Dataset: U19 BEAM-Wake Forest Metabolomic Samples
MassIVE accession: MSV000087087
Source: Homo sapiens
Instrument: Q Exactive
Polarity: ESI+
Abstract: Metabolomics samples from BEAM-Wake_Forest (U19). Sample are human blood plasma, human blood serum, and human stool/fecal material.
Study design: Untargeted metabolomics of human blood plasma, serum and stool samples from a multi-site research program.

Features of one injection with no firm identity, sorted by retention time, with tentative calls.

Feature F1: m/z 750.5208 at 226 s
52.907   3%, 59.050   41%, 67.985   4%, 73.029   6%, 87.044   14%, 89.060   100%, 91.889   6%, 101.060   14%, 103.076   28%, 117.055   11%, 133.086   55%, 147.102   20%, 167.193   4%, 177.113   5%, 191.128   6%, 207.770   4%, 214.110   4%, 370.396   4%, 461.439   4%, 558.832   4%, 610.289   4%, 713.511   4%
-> Fragments with one fitting formula: 147.102 C7H15O3+, 133.086 C6H13O3+, 117.055 C5H9O3+, 103.076 C5H11O2+, 101.060 C5H9O2+, 89.060 C4H9O2+, 87.044 C4H7O2+, 59.050 C3H7O+. Formula: undetermined. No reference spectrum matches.

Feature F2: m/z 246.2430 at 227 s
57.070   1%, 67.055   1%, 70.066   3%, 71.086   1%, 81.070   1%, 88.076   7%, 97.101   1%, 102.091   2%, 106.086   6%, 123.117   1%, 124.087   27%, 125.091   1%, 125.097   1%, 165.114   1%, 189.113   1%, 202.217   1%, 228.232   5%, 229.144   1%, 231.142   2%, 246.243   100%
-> Precursor loses H2O to 228.232. The ion is C14H32NO2+.

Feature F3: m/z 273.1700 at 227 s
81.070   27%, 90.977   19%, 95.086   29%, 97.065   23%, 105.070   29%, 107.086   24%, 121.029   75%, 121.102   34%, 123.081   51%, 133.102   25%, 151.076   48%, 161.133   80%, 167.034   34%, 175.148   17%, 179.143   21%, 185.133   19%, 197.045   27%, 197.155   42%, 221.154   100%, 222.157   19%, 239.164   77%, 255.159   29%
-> Precursor loses H2O to 255.159. Ion formula probably C14H25O5+.

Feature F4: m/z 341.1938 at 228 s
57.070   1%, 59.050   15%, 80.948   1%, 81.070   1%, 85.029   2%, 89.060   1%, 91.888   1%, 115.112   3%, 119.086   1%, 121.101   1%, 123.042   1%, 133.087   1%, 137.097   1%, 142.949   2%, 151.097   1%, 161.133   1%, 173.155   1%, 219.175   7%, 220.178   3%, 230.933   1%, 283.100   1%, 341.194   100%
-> Ion C16H30NaO6+, likely [M+Na]+ of C16H30O6; structure open.

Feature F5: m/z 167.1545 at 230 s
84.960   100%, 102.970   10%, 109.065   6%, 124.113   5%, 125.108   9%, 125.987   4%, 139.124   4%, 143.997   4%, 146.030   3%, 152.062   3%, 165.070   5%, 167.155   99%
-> Ion formula probably C10H19N2+. The call may need more than this one scan.

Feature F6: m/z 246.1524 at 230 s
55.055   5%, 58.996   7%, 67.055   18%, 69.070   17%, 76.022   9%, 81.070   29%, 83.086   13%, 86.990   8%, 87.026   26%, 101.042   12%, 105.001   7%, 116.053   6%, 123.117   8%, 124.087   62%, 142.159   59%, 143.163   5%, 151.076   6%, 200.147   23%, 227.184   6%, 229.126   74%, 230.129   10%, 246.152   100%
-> Precursor loses NH3 to 229.126, CH2O2 to 200.147. [M+H]+ of C12H23NO2S; best candidate, uncertain: 2-octyl-1,3-thiazolidine-4-carboxylic acid, CCCCCCCCC1NC(C(=O)O)CS1. Likely class: Carboxylic acids and derivatives.
Chance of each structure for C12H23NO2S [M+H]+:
  67% 2-octyl-1,3-thiazolidine-4-carboxylic acid, CCCCCCCCC1NC(C(=O)O)CS1
  3% 2-heptyl-2-methyl-1,3-thiazolidine-4-carboxylic acid, CCCCCCCC1(C)NC(C(=O)O)CS1
  30% none of these

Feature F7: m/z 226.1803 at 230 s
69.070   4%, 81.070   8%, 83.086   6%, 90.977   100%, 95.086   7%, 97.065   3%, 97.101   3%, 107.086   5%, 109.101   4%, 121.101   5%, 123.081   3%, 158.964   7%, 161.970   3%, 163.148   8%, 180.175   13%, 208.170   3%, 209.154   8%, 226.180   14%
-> Precursor loses CH2O2 to 180.175. Ion formula probably C13H24NO2+. Some main peaks are unassigned, so the spectrum may be mixed.

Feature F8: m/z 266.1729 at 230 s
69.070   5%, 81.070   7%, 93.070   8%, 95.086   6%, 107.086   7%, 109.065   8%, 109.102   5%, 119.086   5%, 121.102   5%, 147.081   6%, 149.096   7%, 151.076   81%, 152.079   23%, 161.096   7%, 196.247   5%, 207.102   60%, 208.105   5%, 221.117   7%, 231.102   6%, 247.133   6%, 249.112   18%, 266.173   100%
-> The ion is C13H25NNaO3+. This ion alone may not settle the call. Some main peaks are unassigned, so the spectrum may be mixed.

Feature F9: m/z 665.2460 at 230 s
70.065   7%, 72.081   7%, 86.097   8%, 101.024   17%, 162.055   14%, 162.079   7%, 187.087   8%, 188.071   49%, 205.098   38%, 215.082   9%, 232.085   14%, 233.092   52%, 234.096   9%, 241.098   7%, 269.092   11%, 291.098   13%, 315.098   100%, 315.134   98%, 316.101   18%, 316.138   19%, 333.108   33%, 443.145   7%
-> Fragments with one fitting formula: 101.024 C4H5O3+, 86.097 C5H12N+, 72.081 C4H10N+, 70.065 C4H8N+. Candidate ion formulas, none certain: C33H37N4O11+, score 0.09. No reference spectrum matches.

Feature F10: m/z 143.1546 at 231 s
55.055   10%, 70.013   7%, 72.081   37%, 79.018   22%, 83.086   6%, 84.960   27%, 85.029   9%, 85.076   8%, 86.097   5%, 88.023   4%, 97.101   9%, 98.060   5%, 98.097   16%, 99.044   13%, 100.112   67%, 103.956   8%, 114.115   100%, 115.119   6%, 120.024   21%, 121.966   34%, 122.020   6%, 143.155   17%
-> Precursor loses C2H7N to 98.097. Ion C8H19N2+, likely [M+H]+ of C8H18N2; structure open.

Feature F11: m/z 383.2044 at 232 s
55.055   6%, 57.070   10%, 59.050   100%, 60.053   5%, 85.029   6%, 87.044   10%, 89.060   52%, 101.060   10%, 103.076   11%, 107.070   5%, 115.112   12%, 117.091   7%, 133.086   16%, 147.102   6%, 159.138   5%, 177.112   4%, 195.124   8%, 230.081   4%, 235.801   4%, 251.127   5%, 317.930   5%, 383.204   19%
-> Fragments with one fitting formula: 133.086 C6H13O3+, 115.112 C7H15O+, 103.076 C5H11O2+, 101.060 C5H9O2+, 89.060 C4H9O2+, 87.044 C4H7O2+, 59.050 C3H7O+, 57.070 C4H9+. Candidate ion formulas, none certain: C18H32NaO7+, score 0.20. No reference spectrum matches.

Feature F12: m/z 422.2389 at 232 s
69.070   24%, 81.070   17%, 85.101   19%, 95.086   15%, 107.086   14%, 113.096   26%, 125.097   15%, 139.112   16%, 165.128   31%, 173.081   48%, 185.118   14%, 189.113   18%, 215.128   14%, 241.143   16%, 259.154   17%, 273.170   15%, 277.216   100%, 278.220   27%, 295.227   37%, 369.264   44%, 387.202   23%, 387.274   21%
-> Precursor loses H2O + NH3 to 387.202. Ion C19H36NO9+, likely [M+NH4]+ of C19H32O9; structure open. A better scan would help confirm this.

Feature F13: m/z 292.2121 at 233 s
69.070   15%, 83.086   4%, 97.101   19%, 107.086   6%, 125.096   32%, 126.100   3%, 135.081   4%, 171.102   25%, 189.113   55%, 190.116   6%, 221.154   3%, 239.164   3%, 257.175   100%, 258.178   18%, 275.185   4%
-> Precursor loses H2O + NH3 to 257.175. [M+NH4]+ of C14H26O5; best candidate, uncertain: neopentyl glycol azelate, CC(C)(CO)COC(=O)CCCCCCCC(=O)O.
Chance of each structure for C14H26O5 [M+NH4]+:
  54% neopentyl glycol azelate, CC(C)(CO)COC(=O)CCCCCCCC(=O)O
  4% 9-(5-hydroxypentoxy)-9-oxononanoic acid, O=C(O)CCCCCCCC(=O)OCCCCCO
  42% none of these

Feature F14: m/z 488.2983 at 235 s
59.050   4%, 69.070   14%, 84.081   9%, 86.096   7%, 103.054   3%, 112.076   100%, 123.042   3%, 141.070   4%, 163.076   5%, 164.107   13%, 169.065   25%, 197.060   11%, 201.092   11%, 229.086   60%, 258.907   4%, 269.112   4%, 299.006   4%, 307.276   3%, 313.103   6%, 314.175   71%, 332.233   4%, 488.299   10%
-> [M+Na]+ of C26H43NO6; a weak lead is glycocholic acid, CC(CCC(=O)NCC(=O)O)C1CCC2C3C(O)CC4CC(O)CCC4(C)C3CC(O)C12C or something close to it. Likely class: Steroids and steroid derivatives. A better scan would help confirm this.
Chance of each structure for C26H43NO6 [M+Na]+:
  20% glycocholic acid, CC(CCC(=O)NCC(=O)O)C1CCC2C3C(O)CC4CC(O)CCC4(C)C3CC(O)C12C
  11% CC(CCC(=O)NCC(=O)O)C1CCC2C3(O)CCC4CC(O)CCC4(C)C3CC(O)C12C
  11% CC(CCC(=O)NCC(=O)O)C1CCC2C3CC(O)C4CC(O)CCC4(C)C3CC(O)C12C
  58% none of these

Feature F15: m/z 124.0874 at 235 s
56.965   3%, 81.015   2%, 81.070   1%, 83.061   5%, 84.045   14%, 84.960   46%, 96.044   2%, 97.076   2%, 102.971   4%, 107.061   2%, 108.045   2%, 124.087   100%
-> Ion formula probably C6H10N3+. The call may need more than this one scan.
